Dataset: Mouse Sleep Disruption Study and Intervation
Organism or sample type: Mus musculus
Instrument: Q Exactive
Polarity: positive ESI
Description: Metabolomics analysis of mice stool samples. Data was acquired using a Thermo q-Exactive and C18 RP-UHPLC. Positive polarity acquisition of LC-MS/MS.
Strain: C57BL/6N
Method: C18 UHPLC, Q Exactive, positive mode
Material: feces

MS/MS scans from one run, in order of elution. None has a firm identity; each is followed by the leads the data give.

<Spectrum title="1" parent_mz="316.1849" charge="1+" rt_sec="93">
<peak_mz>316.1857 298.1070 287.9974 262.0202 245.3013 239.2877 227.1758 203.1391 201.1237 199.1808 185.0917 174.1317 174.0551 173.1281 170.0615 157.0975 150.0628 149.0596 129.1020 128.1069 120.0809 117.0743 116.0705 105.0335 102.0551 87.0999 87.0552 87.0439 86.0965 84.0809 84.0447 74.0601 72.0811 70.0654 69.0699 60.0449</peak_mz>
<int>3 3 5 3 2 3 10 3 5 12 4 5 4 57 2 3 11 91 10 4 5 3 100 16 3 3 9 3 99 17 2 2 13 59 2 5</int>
<ion>"precursor" "" "" "" "" "" "C12H23N2O2+" "" "C9H17N2O3+" "C11H23N2O+" "C8H13N2O3+" "" "" "C8H17N2O2+" "" "" "" "C9H9O2+" "C6H13N2O+" "" "C8H10N+" "" "C5H10NO2+" "C7H5O+" "" "" "C3H7N2O+" "" "C5H12N+" "C5H10N+" "" "" "C4H10N+" "C4H8N+" "" "C2H6NO+"</ion>
</Spectrum>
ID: [M+H]+ of C14H25N3O5; a weak lead is Ser-Leu-Pro, CC(C)CC(NC(=O)C(N)CO)C(=O)N1CCCC1C(=O)O or something close to it. Confidence 0.52.
Chance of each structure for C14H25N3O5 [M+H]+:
- Ser-Ile-Pro, CCC(C)C(NC(=O)C(N)CO)C(=O)N1CCCC1C(=O)O 0.17
- Ser-Leu-Pro, CC(C)CC(NC(=O)C(N)CO)C(=O)N1CCCC1C(=O)O 0.05
- Ile-Ser-Pro, CCC(C)C(N)C(=O)NC(CO)C(=O)N1CCCC1C(=O)O 0.05
- none of these 0.73

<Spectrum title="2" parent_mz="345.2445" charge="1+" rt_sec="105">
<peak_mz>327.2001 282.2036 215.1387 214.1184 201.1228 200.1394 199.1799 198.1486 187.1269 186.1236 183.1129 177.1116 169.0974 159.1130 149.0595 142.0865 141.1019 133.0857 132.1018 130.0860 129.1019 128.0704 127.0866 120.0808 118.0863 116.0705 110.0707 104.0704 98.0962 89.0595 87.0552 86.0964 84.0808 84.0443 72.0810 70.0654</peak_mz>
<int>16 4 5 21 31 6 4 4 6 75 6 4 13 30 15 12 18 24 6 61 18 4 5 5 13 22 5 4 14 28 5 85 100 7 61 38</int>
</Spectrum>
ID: Small ions: 142.0865 C7H12NO2+, 118.0863 C5H12NO2+, 116.0705 C5H10NO2+, 98.0962 C6H12N+, 89.0595 C4H9O2+, 86.0964 C5H12N+, 84.0808 C5H10N+, 84.0443 C4H6NO+, 72.0810 C4H10N+, 70.0654 C4H8N+. Often a marker: 89.0595 (polyethylene glycol unit), 86.0964 (leucine or isoleucine immonium), 84.0808 (lysine or pipecolate immonium); isomers are possible. No confident formula. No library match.

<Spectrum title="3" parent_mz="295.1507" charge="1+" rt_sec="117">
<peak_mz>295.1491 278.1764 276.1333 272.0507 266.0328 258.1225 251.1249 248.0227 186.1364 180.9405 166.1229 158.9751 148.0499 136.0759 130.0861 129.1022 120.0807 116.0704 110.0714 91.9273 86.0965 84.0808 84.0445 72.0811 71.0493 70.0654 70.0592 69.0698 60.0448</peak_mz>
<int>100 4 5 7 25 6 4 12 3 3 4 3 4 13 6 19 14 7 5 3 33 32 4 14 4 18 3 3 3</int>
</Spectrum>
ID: Small ions: 116.0704 C5H10NO2+, 86.0965 C5H12N+, 84.0808 C5H10N+, 84.0445 C4H6NO+, 72.0811 C4H10N+, 70.0654 C4H8N+, 69.0698 C5H9+, 60.0448 C2H6NO+. Often a marker: 86.0965 (leucine or isoleucine immonium), 84.0808 (lysine or pipecolate immonium), 70.0654 (proline immonium); isomers are possible. No confident formula. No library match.

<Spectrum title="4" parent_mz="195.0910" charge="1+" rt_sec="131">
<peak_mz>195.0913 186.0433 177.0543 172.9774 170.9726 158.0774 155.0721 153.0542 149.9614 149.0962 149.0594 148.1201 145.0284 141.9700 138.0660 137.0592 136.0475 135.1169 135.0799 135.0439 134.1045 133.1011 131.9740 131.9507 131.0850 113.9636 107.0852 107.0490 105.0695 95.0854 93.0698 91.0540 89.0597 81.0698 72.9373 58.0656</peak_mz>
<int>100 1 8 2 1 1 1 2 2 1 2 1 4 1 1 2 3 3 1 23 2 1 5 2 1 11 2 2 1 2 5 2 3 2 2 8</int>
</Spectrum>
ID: Probably not a sample metabolite as such: calcium adduct ion, CaC7H18NONa+. Confidence 0.51.

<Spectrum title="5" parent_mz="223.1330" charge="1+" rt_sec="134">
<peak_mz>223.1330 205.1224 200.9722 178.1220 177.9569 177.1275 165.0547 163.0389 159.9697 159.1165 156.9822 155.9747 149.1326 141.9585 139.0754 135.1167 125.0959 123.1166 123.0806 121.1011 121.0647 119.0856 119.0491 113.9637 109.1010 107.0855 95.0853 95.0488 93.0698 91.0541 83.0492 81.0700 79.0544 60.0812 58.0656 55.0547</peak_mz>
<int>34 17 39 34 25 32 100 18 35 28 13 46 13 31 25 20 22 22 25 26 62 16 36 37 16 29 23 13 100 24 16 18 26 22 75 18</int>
<ion>"precursor" "C13H17O2+" "" "" "" "C12H17O+" "C9H9O3+" "" "" "C12H15+" "" "" "C11H17+" "" "C8H11O2+" "C10H15+" "C8H13O+" "C9H15+" "C8H11O+" "" "C8H9O+" "C9H11+" "C8H7O+" "" "C8H13+" "C8H11+" "C7H11+" "C6H7O+" "C7H9+" "C7H7+" "C5H7O+" "C6H9+" "C6H7+" "" "" "C4H7+"</ion>
</Spectrum>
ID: Likely formula C13H18O3 ([M+H]+, ion C13H19O3+). Confidence 0.78.

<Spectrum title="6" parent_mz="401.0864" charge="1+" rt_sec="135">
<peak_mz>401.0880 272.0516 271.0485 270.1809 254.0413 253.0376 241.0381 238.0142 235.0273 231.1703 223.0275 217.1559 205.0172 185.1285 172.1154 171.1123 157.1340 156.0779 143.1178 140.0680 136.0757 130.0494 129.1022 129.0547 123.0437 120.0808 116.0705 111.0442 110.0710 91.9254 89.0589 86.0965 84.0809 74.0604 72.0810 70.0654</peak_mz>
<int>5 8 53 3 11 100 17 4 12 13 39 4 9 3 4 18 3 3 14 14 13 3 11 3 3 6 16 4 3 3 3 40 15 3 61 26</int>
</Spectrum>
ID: Small ions: 120.0808 C8H10N+, 116.0705 C5H10NO2+, 86.0965 C5H12N+, 84.0809 C5H10N+, 72.0810 C4H10N+, 70.0654 C4H8N+. Often a marker: 86.0965 (leucine or isoleucine immonium), 70.0654 (proline immonium); isomers are possible. Candidate ion formulas, none certain: C18H17ClF3N2O3+ 0.40. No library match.

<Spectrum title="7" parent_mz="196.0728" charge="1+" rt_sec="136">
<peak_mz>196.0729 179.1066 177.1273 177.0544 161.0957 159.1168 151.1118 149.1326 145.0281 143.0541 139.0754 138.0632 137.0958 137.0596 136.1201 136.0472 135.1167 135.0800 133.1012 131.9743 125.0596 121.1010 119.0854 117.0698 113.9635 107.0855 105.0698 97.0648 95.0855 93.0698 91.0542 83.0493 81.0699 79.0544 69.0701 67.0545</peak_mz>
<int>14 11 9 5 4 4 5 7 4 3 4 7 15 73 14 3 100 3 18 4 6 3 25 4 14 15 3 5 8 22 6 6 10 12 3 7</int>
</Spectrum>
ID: Tentative composition C11H11NNaO+. Another ion of the same compound would help confirm this. Much of the strong signal is not assigned to this ion.

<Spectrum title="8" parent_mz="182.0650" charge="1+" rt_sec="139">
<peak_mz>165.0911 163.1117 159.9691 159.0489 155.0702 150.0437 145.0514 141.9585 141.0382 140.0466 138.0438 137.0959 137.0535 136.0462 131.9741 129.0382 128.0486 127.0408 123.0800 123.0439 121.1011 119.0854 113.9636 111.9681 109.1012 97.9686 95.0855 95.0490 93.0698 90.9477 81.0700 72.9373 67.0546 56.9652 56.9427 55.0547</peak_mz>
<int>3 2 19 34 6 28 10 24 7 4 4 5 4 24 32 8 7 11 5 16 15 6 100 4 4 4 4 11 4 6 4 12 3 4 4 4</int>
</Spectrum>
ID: Small ions: 119.0854 C9H11+. No confident formula. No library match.
